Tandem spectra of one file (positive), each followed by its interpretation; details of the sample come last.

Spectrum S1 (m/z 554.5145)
536.504 = 100 <C34H66NO3+ loss of H2O>, 262.252 = 49 <C18H32N+>, 280.262 = 49 <C18H34NO+>, 298.273 = 32 <C18H36NO2+>, 554.517 = 19 <C34H68NO4+ (precursor)>
316.284 = 17 <C18H38NO3+>, 256.263 = 16 <C16H34NO+>, 518.492 = 14 <C34H64NO2+ loss of 2 H2O>, 81.070 = 12 <C6H9+>, 109.101 = 12 <C8H13+>
Result: A weak lead: Cer 34:1;O3, C34H67NO4, [M+H]+. tR 6.8 min.

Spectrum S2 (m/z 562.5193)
262.253 = 100 <C18H32N+>, 280.263 = 13 <C18H34NO+>, 94.065 = 10 <C6H8N+>, 544.510 = 7 <C36H66NO2+ loss of H2O>, 250.252 = 5 <C17H32N+>
81.070 = 4, 93.070 = 4, 95.085 = 4, 79.054 = 3, 133.101 = 3
Result: A weak lead: Cer 36:3;O2, C36H67NO3, [M+H]+. tR 7.2 min.

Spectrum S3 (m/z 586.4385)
474.313 = 100 <C28H45NO3P+>, 418.251 = 44 <C24H37NO3P+>, 530.375 = 42 <C32H53NO3P+ loss of C4H8>, 362.188 = 27 <C20H29NO3P+>, 586.438 = 15 <C36H61NO3P+ (precursor)>
306.125 = 13 <C16H21NO3P+>, 250.063 = 4 <C12H13NO3P+>, 282.162 = 2
Result: C36H61NO3P+; most likely C36H60NO3P as [M+H]+. No structure assigned. Likely class: Benzene and substituted derivatives. tR 7.0 min.
Structure candidates for C36H60NO3P [M+H]+, most likely first: CCCCN(CCCC)P(=O)(Oc1ccc(C(C)(C)C)cc1C(C)(C)C)Oc1ccc(C(C)(C)C)cc1C(C)(C)C (in silico) 0.11; CC(C)(C)c1cc(C(C)(C)C)c(OP(N)(=O)Oc2c(C(C)(C)C)cc(C(C)(C)C)cc2C(C)(C)C)c(C(C)(C)C)c1 (in silico) 0.03; something else 0.86

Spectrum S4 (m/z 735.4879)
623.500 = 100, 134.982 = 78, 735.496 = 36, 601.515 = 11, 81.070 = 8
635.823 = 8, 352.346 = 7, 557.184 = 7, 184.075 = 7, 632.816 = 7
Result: Low-mass fragments fit 81.070 C6H9+. No confident formula. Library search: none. tR 7.2 min.

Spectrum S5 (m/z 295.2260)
295.226 = 100 <C18H31O3+ (precursor)>, 277.216 = 95 <C18H29O2+ loss of H2O>, 172.097 = 29, 90.977 = 27, 93.070 = 20 <C7H9+>
151.111 = 19 <C10H15O+>, 81.070 = 17 <C6H9+>, 99.081 = 13 <C6H11O+>, 109.101 = 13 <C8H13+>, 95.049 = 13 <C6H7O+>
Result: C18H31O3+; most likely C18H30O3 as [M+H]+. No structure assigned. tR 6.7 min.

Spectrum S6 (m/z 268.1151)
186.113 = 100 <C9H16NO3+ loss of C2H3NaO2>, 172.097 = 64 <C8H14NO3+ loss of C3H5NaO2>, 101.060 = 58 <C5H9O2+>, 87.044 = 45 <C4H7O2+>, 268.115 = 23 <C11H19NNaO5+ (precursor)>
90.977 = 23, 158.964 = 8, 208.095 = 3, 98.984 = 2, 226.255 = 2
Result: C11H19NNaO5+; most likely C11H19NO5 as [M+Na]+. No structure assigned. This ion alone may not settle the call. tR 6.9 min.

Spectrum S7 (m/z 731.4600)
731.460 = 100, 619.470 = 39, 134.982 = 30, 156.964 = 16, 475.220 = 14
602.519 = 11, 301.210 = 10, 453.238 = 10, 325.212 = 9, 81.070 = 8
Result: Low-mass fragments fit 81.070 C6H9+. No confident formula. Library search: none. tR 7.2 min.

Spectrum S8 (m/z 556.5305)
538.519 = 100 <C34H68NO3+ loss of H2O>, 282.279 = 64 <C18H36NO+>, 264.268 = 49 <C18H34N+>, 300.289 = 48 <C18H38NO2+>, 256.263 = 23 <C16H34NO+>
318.300 = 17 <C18H40NO3+>, 520.509 = 15 <C34H66NO2+ loss of 2 H2O>, 95.086 = 13 <C7H11+>, 265.253 = 13 <C18H33O+>, 81.070 = 8 <C6H9+>
Result: Probably Cer 34:0;O3, C34H69NO4, as [M+H]+. tR 7.2 min.

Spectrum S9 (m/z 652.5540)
339.290 = 100 <C21H39O3+>, 584.502 = 50 <C38H66NO3+ loss of CH8O3>, 353.272 = 40 <C24H35NO+•>, 617.512 = 26 <C39H69O5+ loss of H2O + NH3>, 95.086 = 25 <C7H11+>
81.070 = 25 <C6H9+>, 83.086 = 23 <C6H11+>, 107.085 = 22 <C8H11+>, 109.101 = 11 <C8H13+>, 97.101 = 11 <C7H13+>
Result: Tentative composition C39H74NO6+. A better scan would help confirm this. tR 7.1 min.

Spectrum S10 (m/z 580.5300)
562.520 = 100 <C36H68NO3+ loss of H2O>, 282.279 = 61 <C18H36NO+>, 264.268 = 52 <C18H34N+>, 300.289 = 45 <C18H38NO2+>, 318.300 = 17 <C18H40NO3+>
544.509 = 17 <C36H66NO2+ loss of 2 H2O>, 95.085 = 15 <C7H11+>, 81.070 = 13 <C6H9+>, 265.252 = 13 <C18H33O+>, 580.531 = 11 <C36H70NO4+ (precursor)>
Result: A weak lead: Cer 36:2;O3, C36H69NO4, [M+H]+. tR 6.7 min.

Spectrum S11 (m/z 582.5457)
564.535 = 100 <C36H70NO3+ loss of H2O>, 282.279 = 64 <C18H36NO+>, 264.268 = 49 <C18H34N+>, 300.289 = 46 <C18H38NO2+>, 265.252 = 14 <C18H33O+>
318.300 = 14 <C18H40NO3+>, 582.547 = 12 <C36H72NO4+ (precursor)>, 546.523 = 12 <C36H68NO2+ loss of 2 H2O>, 95.085 = 9 <C7H11+>, 83.086 = 8 <C6H11+>
Result: A weak lead: Cer 36:1;O3, C36H71NO4, [M+H]+. tR 7.3 min.

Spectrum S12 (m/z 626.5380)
313.273 = 100 <C19H37O3+>, 558.485 = 44, 353.269 = 44 <C21H37O4+>, 95.086 = 42 <C7H11+>, 81.070 = 40 <C6H9+>
591.499 = 33 <C37H67O5+ loss of H2O + NH3>, 109.101 = 26 <C8H13+>, 279.231 = 25 <C18H31O2+>, 261.221 = 19 <C18H29O+>, 93.070 = 17 <C7H9+>
Result: Tentative composition C37H72NO6+. tR 7.0 min.

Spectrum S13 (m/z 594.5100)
295.226 = 100 <C18H31O3+>, 277.216 = 90 <C18H29O2+>, 121.101 = 12 <C9H13+>, 81.070 = 11 <C6H9+>, 93.070 = 10 <C7H9+>
95.085 = 9 <C7H11+>, 135.117 = 8 <C10H15+>, 109.101 = 8 <C8H13+>, 151.112 = 7 <C10H15O+>, 137.096 = 7 <C9H13O+>
Result: C36H68NO5+; most likely C36H64O5 as [M+NH4]+. No structure assigned. tR 6.7 min.

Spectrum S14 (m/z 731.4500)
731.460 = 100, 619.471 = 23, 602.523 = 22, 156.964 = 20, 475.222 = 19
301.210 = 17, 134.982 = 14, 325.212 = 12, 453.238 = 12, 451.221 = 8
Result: No confident formula. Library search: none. tR 6.9 min.

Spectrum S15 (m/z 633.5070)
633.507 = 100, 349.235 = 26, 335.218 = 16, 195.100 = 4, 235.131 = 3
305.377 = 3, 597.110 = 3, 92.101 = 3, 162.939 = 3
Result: Formula candidates: C37H70NaO6+ (66% of fragment height). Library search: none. tR 6.9 min.

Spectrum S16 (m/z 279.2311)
81.070 = 100 <C6H9+>, 95.086 = 97 <C7H11+>, 109.101 = 37 <C8H13+>, 279.232 = 31 <C18H31O2+ (precursor)>, 149.023 = 29
219.058 = 26, 123.117 = 17 <C9H15+>, 137.132 = 14 <C10H17+>, 107.086 = 8 <C8H11+>, 173.132 = 7
Result: Ion formula C18H31O2+; adduct and structure open. tR 6.9 min.

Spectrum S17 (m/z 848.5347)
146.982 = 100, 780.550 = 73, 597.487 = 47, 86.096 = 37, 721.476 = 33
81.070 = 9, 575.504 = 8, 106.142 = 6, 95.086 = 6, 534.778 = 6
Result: Low-mass fragments fit 95.086 C7H11+, 86.096 C5H12N+, 81.070 C6H9+. No confident formula. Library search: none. tR 6.9 min.

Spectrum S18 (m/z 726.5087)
597.489 = 100, 81.070 = 31 <C6H9+>, 95.085 = 19 <C7H11+>, 93.070 = 18 <C7H9+>, 121.101 = 13 <C9H13+>
79.055 = 12 <C6H7+>, 107.086 = 11 <C8H11+>, 109.101 = 10 <C8H13+>, 337.272 = 5 <C21H37O3+>, 135.117 = 5 <C10H15+>
Result: Tentatively CCC=CCC=CCC=CCCCCCCCC(=O)OC(COC(=O)CCCCCCCC=CCC=CCCCCC)COP(=O)(O)OC or a related isomer (C40H69O8P, [M+NH4]+). tR 7.3 min.
Structure candidates for C40H69O8P [M+NH4]+, most likely first: CCC=CCC=CCC=CCCCCCCCC(=O)OC(COC(=O)CCCCCCCC=CCC=CCCCCC)COP(=O)(O)OC 0.65; CCC=CCC=CCC=CCCCCCCCCCC(=O)OC(COC(=O)CCCCCCCC=CCC=CCCC)COP(=O)(O)OC 0.04; something else 0.31

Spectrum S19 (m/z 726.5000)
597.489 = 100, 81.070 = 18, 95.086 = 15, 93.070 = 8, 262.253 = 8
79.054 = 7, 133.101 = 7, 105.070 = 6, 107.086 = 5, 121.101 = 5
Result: Low-mass fragments fit 133.101 C10H13+, 107.086 C8H11+, 105.070 C8H9+, 95.086 C7H11+, 93.070 C7H9+, 81.070 C6H9+, 79.054 C6H7+. No confident formula. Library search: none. tR 6.9 min.

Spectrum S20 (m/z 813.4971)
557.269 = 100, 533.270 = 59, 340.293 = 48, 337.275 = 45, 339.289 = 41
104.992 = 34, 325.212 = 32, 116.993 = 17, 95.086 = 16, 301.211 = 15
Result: Low-mass fragments fit 95.086 C7H11+. No confident formula. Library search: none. tR 6.9 min.

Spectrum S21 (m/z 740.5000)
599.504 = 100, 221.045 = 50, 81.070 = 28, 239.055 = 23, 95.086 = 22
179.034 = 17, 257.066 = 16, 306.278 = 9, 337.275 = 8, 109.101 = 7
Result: Low-mass fragments fit 109.101 C8H13+, 95.086 C7H11+, 81.070 C6H9+. No confident formula. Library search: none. tR 7.3 min.

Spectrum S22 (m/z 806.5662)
146.982 = 100 <C2H5NaO4P+>, 623.500 = 66, 86.096 = 47 <C5H12N+>, 806.564 = 39 <C44H82NNaO8P+ (precursor)>, 747.492 = 33 <C41H73NaO8P+ loss of C3H9N>
601.517 = 17, 95.085 = 15 <C7H11+>, 81.070 = 12 <C6H9+>, 594.313 = 5, 93.070 = 5 <C7H9+>
Result: Tentative composition C44H82NNaO8P+. tR 7.3 min.

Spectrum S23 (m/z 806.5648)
146.982 = 100 <C2H5NaO4P+>, 623.502 = 49, 86.097 = 32 <C5H12N+>, 806.565 = 28 <C44H82NNaO8P+ (precursor)>, 747.495 = 26 <C41H73NaO8P+ loss of C3H9N>
601.518 = 7, 435.736 = 4, 644.962 = 4, 504.988 = 4, 135.117 = 4
Result: Tentative composition C44H82NNaO8P+. tR 6.8 min.

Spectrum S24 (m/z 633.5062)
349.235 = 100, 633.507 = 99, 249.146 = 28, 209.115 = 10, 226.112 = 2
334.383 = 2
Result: Formula candidates: C37H70NaO6+ (81% of fragment height). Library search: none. tR 7.2 min.

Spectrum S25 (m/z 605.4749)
605.477 = 100 <C35H66NaO6+ (precursor)>, 349.235 = 54 <C19H34NaO4+>, 209.115 = 19 <C10H18NaO3+>, 249.147 = 8 <C13H22NaO3+>, 455.680 = 5
361.415 = 4, 463.465 = 4, 582.745 = 4, 204.027 = 3
Result: Tentative composition C35H66NaO6+. tR 6.7 min.

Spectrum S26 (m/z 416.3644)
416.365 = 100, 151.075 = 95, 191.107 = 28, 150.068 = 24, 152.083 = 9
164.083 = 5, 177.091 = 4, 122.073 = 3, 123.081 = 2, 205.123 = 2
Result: Formula candidates: C24H51NO2P+ (97% of fragment height). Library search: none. tR 6.7 min.

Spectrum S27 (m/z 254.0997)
172.097 = 100 <C8H14NO3+ loss of C2H3NaO2>, 87.044 = 63 <C4H7O2+>, 254.099 = 13 <C10H17NNaO5+ (precursor)>, 194.079 = 5 <C8H13NNaO3+ loss of C2H4O2>, 86.060 = 3
186.113 = 2
Result: [M+Na]+ of C10H17NO5; best candidate, uncertain: 2-[acetyl(2-acetyloxyethyl)amino]ethyl acetate, CC(=O)OCCN(CCOC(C)=O)C(C)=O. Likely class: Carboxylic acids and derivatives. tR 6.8 min.
Structure candidates for C10H17NO5 [M+Na]+, most likely first: 2-[acetyl(2-acetyloxyethyl)amino]ethyl acetate, CC(=O)OCCN(CCOC(C)=O)C(C)=O 0.65; something else 0.35

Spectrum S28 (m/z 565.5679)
282.279 = 100 <C18H36NO+>, 310.310 = 96 <C20H40NO+>, 309.326 = 31 <C20H41N2+>, 281.294 = 31 <C18H37N2+>, 327.337 = 21 <C20H43N2O+>
299.305 = 19 <C18H39N2O+>, 565.566 = 14 <C36H73N2O2+ (precursor)>
Result: Likely N-[2-(hexadecanoylamino)ethyl]octadecanamide, CCCCCCCCCCCCCCCCCC(=O)NCCNC(=O)CCCCCCCCCCCCCCC or a close isomer (C36H72N2O2, [M+H]+). tR 7.1 min.
Structure candidates for C36H72N2O2 [M+H]+, most likely first: N-[2-(hexadecanoylamino)ethyl]octadecanamide, CCCCCCCCCCCCCCCCCC(=O)NCCNC(=O)CCCCCCCCCCCCCCC 0.73; something else 0.27

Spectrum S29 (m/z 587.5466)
587.551 = 100 <C36H72N2NaO2+ (precursor)>, 307.282 = 42, 306.278 = 39, 324.290 = 8 <C20H38NO2+>, 325.292 = 5
368.826 = 3, 432.340 = 2, 374.857 = 2, 211.847 = 2
Result: Ion formula C36H72N2NaO2+; adduct and structure open. This ion alone may not settle the call. tR 7.3 min.

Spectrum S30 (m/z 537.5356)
282.279 = 100 <C18H36NO+>, 281.295 = 32 <C18H37N2+>, 299.305 = 24 <C18H39N2O+>, 537.536 = 7 <C34H69N2O2+ (precursor)>
Result: Likely N-[2-(hexadecanoylamino)ethyl]hexadecanamide, CCCCCCCCCCCCCCCC(=O)NCCNC(=O)CCCCCCCCCCCCCCC or a close isomer (C34H68N2O2, [M+H]+). tR 7.0 min.
Structure candidates for C34H68N2O2 [M+H]+, most likely first: N-[2-(hexadecanoylamino)ethyl]hexadecanamide, CCCCCCCCCCCCCCCC(=O)NCCNC(=O)CCCCCCCCCCCCCCC 0.73; 2-hexyl-N-[2-(2-hexyldecanoylamino)ethyl]decanamide, CCCCCCCCC(CCCCCC)C(=O)NCCNC(=O)C(CCCCCC)CCCCCCCC 0.04; something else 0.23

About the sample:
Source: Zea mays, Bacillus subtilis
Mass spectrometer: Q-Exactive
Preparation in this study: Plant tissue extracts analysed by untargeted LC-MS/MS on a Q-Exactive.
Time: time point T3
Material: seed
Title: Corn Time Laps II
